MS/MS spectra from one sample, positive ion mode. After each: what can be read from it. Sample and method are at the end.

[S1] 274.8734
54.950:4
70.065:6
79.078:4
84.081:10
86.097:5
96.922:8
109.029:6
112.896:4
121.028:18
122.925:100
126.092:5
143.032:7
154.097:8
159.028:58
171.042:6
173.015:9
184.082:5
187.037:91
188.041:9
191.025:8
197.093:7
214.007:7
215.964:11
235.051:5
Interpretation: Low-mass fragments fit 70.065 C4H8N+. It comes off at 0.3 min.

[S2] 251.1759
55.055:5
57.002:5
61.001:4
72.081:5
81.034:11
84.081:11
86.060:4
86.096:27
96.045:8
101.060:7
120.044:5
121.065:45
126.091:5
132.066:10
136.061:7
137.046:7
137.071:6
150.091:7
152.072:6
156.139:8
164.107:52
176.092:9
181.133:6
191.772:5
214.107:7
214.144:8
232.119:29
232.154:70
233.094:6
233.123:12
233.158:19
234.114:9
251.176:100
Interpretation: Best ion formula, uncertain: C14H23N2O2+. Another ion of the same compound would help confirm this. It comes off at 0.5 min.

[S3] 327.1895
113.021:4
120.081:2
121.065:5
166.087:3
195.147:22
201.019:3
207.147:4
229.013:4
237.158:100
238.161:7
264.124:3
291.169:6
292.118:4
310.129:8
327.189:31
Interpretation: Precursor loses C5H8O4 to 195.147. Low-mass fragments fit 121.065 C8H9O+. It comes off at 0.5 min.

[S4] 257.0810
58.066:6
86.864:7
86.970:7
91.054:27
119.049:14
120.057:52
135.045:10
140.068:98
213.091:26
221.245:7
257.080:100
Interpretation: Precursor loses CO2 to 213.091. Fragment formulas: 213.091 C14H13O2+, 119.049 C8H7O+, 91.054 C7H7+. C15H13O4+; most likely C15H12O4 as [M+H]+. No structure assigned. Estimated probability 0.70. It comes off at 2.1 min.
Candidates for C15H12O4 [M+H]+, with the chance of each: isoliquiritigenin, O=C(C=Cc1ccc(O)cc1)c1ccc(O)cc1O 0.14; 4-(1,3-benzodioxol-4-yloxymethyl)benzaldehyde, O=Cc1ccc(COc2cccc3c2OCO3)cc1 0.03; 2-Dehydro-O-desmethylangolensin, C=C(C(=O)c1ccc(O)cc1O)c1ccc(O)cc1 0.03; not listed 0.80

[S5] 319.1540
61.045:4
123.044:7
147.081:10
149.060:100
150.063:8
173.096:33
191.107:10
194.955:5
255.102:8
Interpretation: Precursor loses C6H10O4 to 173.096. Fragments: 255.102 C16H15O3+, 191.107 C12H15O2+, 173.096 C12H13O+, 149.060 C9H9O2+, 147.081 C10H11O+, 123.044 C7H7O2+. Best ion formula, uncertain: C18H23O5+. Estimated probability 0.70. It comes off at 2.6 min.

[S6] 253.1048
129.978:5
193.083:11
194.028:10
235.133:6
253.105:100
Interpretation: Precursor loses C2H4O2 to 193.083. Best ion formula, uncertain: C11H18NaO5+. It comes off at 2.8 min.

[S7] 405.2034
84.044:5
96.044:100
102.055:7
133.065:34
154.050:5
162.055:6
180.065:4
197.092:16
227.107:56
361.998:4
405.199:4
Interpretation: Low-mass fragments fit 102.055 C4H8NO2+, 96.044 C5H6NO+. Ranked ion formulas (unconfirmed): C21H29N2O6+ 0.15. It comes off at 3.0 min.

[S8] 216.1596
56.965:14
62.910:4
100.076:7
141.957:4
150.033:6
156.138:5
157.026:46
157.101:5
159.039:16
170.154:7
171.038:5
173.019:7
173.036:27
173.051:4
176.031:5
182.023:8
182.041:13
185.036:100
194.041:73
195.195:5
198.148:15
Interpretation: Precursor loses H2O to 198.148. Best ion formula, uncertain: C11H22NO3+. Some main peaks are unassigned, so the spectrum may be mixed. It comes off at 3.3 min.

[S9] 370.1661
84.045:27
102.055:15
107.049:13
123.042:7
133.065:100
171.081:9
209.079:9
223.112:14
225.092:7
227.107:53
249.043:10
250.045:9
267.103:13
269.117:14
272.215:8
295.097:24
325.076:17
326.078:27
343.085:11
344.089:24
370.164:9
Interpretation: Low-mass fragments fit 107.049 C7H7O+, 102.055 C4H8NO2+, 84.045 C4H6NO+. Often a marker: 84.045 (glutamate or glutamine fragment); isomers are possible. Ranked ion formulas (unconfirmed): C21H24NO5+ 0.14. It comes off at 3.4 min.

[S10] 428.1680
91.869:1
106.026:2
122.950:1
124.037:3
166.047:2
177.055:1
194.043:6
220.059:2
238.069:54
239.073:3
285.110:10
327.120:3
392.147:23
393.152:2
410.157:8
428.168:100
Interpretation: Precursor loses H2O to 410.157, 2 H2O to 392.147. Ranked ion formulas (unconfirmed): C21H27NNaO7+ 0.65; C16H31NO10P+ 0.28. If right, neutral C21H27NO7, [M+Na]+. If C21H27NNaO7+: fragments: 285.110 C15H18NaO4+, 238.069 C9H13NNaO5+. It comes off at 3.4 min.

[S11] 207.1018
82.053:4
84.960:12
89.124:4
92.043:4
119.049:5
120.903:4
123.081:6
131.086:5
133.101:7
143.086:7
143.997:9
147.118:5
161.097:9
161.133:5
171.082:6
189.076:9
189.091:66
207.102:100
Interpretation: Precursor loses H2O to 189.091, CH2O2 to 161.097, CH2O2 + H2O to 143.086. Main product ions: 189.091 C12H13O2+, 161.097 C11H13O+. C12H15O3+; most likely C12H14O3 as [M+H]+. No structure assigned. Estimated probability 0.71. It comes off at 4.1 min.

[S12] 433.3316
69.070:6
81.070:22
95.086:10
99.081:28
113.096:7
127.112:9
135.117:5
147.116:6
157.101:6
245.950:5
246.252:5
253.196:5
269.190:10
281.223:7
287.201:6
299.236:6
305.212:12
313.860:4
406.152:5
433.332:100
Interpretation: Best ion formula, uncertain: C27H45O4+. Estimated probability 0.87. It comes off at 4.2 min.
Candidates for C27H44O4 [M+H]+, with the chance of each: CCOC1(OC2C=C3CCC4C(CCC5(C)C(O)CCC45)C3(CO)CC2)CCCCC1 0.13; 6-dehydro-28-norteasterone, CC(C)CC(O)C(O)C(C)C1CCC2C3CC(=O)C4CC(=O)CCC4(C)C3CCC12C 0.09; not listed 0.78

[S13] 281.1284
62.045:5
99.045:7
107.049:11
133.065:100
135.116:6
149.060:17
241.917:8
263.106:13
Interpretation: Low-mass fragments fit 107.049 C7H7O+, 99.045 C5H7O2+. It comes off at 4.3 min.

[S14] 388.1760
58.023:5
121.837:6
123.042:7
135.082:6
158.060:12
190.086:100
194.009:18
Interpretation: Best ion formula, uncertain: C21H26NO6+. Estimated probability 0.71. It comes off at 4.5 min.

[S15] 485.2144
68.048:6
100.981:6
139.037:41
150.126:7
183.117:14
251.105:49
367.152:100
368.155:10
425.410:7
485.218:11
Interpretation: Best ion formula, uncertain: C25H34NaO8+. Estimated probability 0.77. It comes off at 4.9 min.

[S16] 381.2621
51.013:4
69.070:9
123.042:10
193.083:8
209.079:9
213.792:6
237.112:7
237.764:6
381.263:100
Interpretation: Best ion formula, uncertain: C20H38NaO5+. Another ion of the same compound would help confirm this. Estimated probability 0.50. It comes off at 5.5 min.

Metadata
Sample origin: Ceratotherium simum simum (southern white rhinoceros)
MS platform: Q Exactive
Study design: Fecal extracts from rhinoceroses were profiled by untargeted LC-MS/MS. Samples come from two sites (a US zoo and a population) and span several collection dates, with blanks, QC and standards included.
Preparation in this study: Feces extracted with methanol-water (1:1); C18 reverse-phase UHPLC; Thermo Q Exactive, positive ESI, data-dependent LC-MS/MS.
Run details: sex: female; material: feces; method: C18 reverse phase, positive ESI, Q Exactive; health: healthy; extract: methanol-water (1:1)
Title: SD Zoo - Rhino fecal samples 2019
